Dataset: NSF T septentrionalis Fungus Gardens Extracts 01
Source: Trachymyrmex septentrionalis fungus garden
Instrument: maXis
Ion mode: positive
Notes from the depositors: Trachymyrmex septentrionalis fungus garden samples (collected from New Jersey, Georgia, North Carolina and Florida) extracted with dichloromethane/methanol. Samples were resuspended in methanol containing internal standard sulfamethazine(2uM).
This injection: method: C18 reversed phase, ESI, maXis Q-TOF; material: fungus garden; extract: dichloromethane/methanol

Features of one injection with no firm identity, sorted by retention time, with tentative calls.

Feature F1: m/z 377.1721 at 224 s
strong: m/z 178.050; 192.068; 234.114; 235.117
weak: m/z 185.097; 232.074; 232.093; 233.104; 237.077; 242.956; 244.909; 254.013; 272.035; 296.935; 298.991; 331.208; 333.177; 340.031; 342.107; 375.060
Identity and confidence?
Ion formula probably C19H25N2O6+. This scan alone may not settle the call.
Candidates for C19H24N2O6 [M+H]+, with the chance of each: CC(C)CC(C(=O)N1CCCC1C(=O)O)N1Cc2c(O)cc(O)cc2C1=O (in silico) 11% | not listed 89%

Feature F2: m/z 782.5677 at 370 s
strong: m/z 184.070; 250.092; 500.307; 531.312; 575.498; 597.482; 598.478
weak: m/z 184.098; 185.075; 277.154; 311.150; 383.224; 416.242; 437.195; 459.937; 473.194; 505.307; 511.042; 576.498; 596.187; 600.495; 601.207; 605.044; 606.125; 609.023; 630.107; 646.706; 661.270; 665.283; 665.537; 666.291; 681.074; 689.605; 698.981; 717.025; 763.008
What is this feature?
Peaks explained: 689.605 C44H81O5+, 598.478 C31H69NO7P+, 597.482 C32H70O7P+. Ion formula probably C44H81NO8P+.

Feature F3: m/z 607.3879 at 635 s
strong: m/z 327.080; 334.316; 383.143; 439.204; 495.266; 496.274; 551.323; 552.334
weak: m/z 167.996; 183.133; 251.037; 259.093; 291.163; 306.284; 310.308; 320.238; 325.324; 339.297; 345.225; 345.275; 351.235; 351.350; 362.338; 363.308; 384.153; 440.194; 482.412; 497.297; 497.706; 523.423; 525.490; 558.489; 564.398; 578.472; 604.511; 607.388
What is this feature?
Ion formula probably C38H56O4P+. This scan alone may not settle the call.

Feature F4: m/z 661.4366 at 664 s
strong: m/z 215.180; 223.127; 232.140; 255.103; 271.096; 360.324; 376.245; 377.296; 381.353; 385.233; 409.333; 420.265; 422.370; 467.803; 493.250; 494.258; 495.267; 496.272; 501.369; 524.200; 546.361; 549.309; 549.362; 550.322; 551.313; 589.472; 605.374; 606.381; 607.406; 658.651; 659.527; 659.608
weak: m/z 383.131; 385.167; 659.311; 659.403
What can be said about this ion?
Mass differences fit 3 H2O to 607.406, C4H8 to 605.374.

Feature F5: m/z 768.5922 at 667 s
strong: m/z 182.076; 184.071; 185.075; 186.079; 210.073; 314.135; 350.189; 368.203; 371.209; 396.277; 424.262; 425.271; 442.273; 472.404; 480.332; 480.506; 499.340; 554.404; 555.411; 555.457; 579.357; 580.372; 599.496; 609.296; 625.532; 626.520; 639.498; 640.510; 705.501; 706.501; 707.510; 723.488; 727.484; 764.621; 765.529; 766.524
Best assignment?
Ion formula probably C44H83NO7P+. This ion alone may not settle the call.

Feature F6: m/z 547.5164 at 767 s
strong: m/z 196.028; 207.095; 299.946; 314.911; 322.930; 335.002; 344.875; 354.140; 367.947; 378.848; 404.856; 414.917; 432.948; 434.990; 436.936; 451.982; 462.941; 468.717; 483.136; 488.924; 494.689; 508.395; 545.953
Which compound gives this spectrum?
Likely inorganic or metal-containing ion.
